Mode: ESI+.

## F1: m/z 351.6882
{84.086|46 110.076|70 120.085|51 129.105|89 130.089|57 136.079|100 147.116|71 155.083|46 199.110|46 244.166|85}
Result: Formula: undetermined. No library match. RT = 2.5 min

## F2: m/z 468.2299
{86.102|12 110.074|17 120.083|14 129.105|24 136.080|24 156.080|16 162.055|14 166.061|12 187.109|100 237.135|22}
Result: By mass alone: 156.080 C11H10N+. Formula: undetermined. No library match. RT = 2.4 min

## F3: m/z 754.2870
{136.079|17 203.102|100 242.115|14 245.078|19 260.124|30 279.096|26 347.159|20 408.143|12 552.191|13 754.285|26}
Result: Formula: undetermined. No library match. RT = 2.5 min

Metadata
Sample origin: Mus musculus
Acquired on: maXis 4G
This injection: material: duodenum; extract: methanol-water (7:3); treatment: glycocholic acid gavage
Data set: Bile acids gavage experiment
